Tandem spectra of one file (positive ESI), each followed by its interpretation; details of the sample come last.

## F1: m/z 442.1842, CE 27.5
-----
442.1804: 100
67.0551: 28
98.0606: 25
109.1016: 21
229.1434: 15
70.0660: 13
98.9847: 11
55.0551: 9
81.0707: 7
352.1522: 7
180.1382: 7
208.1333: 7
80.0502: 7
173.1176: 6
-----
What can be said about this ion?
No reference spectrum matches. No formula scored well. Fragments with one fitting formula: 173.1176 C9H17O3+, 109.1016 C8H13+, 98.0606 C5H8NO+, 81.0707 C6H9+, 80.0502 C5H6N+.

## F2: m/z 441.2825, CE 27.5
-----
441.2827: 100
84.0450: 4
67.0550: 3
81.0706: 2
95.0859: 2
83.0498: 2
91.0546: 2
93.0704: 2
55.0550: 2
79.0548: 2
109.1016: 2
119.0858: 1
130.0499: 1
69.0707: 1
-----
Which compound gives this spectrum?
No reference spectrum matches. No formula scored well. Fragments with one fitting formula: 130.0499 C5H8NO3+, 119.0858 C9H11+, 109.1016 C8H13+, 95.0859 C7H11+, 93.0704 C7H9+, 91.0546 C7H7+, 84.0450 C4H6NO+, 83.0498 C5H7O+, 81.0706 C6H9+, 79.0548 C6H7+, 67.0550 C5H7+. Often a marker: 91.0546 (benzyl or tropylium), 84.0450 (glutamate or glutamine fragment); isomers are possible.

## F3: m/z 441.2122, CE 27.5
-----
137.0963: 100 = C9H13O+
193.1589: 84 = C13H21O+
441.2116: 15 = C22H33O9+ precursor
69.0343: 14 = C4H5O+
175.1484: 14 = C13H19+
81.0343: 13 = C5H5O+
109.1016: 11 = C8H13+
109.0289: 10 = C6H5O2+
127.0392: 9 = C6H7O3+
135.1170: 9 = C10H15+
133.1013: 8 = C10H13+
107.0860: 8 = C8H11+
119.0858: 8 = C9H11+
81.0706: 7 = C6H9+
-----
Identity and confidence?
C22H33O9+; most likely C22H32O9 as [M+H]+. No structure assigned. Confidence 0.77.

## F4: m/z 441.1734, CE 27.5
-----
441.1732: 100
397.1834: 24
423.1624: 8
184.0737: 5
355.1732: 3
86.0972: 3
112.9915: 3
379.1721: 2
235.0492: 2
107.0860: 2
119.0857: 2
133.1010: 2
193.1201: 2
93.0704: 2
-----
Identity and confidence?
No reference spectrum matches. No formula scored well. Mass differences fit CO2 to 397.1834, C3H2O3 to 355.1732. Fragments with one fitting formula: 133.1010 C10H13+, 119.0857 C9H11+, 107.0860 C8H11+, 93.0704 C7H9+.

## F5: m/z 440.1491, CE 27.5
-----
422.1382: 100 = C19H24N3O6S+ (H2O lost)
241.0974: 28 = C14H13N2O2+
301.1185: 27 = C16H17N2O4+
259.1078: 24 = C14H15N2O3+
317.1367: 18 = C16H19N3O4+•
404.1274: 17 = C19H22N3O5S+ (2 H2O lost)
243.1136: 15 = C14H15N2O2+
199.1333: 12 = C11H19O3+
285.1234: 11 = C16H17N2O3+
258.1238: 11 = C14H16N3O2+
423.1217: 10 = C19H23N2O7S+ (NH3 lost)
213.1025: 9 = C13H13N2O+
283.1075: 9 = C16H15N2O3+
362.1175: 8 = C17H20N3O4S+ (C2H6O3 lost)
-----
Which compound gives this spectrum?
C19H26N3O7S+; most likely C19H25N3O7S as [M+H]+. No structure assigned. Confidence 0.81.

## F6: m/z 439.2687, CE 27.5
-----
439.2679: 100 = C24H39O7+ precursor
67.0551: 34 = C5H7+
109.1016: 23 = C8H13+
81.0342: 12 = C5H5O+
211.1332: 12 = C12H19O3+
193.1227: 11 = C12H17O2+
81.0706: 10 = C6H9+
91.0548: 8 = C7H7+
85.0291: 7 = C4H5O2+
173.1176: 6 = C9H17O3+
83.0862: 6 = C6H11+
55.0551: 5 = C4H7+
79.0550: 5 = C6H7+
95.0497: 5 = C6H7O+
-----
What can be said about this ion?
C24H39O7+; most likely C24H38O7 as [M+H]+. No structure assigned. Confidence 0.75.

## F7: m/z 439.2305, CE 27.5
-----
269.1361: 100 = C12H22NaO5+
96.0189: 7
67.0551: 7 = C5H7+
109.1013: 4 = C8H13+
81.0704: 4
93.0705: 4
325.1603: 4
95.0860: 3
119.0858: 3
79.0549: 3
-----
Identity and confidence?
Ion formula probably C21H36NaO8+. Confidence 0.59.

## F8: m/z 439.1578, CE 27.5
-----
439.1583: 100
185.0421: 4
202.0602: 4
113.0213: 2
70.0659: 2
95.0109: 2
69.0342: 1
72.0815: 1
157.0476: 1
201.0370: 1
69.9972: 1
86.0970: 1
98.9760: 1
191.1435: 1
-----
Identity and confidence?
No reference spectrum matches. No formula scored well. Fragments with one fitting formula: 86.0970 C5H12N+, 72.0815 C4H10N+, 70.0659 C4H8N+, 69.0342 C4H5O+. Often a marker: 86.0970 (leucine or isoleucine immonium), 70.0659 (proline immonium); isomers are possible.

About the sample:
Source given for the study: Calystegia hederacea
Instrument: Q Exactive
Project: Reference metabolome of Calystegia hederacea, several tissues, redundant spectra removed
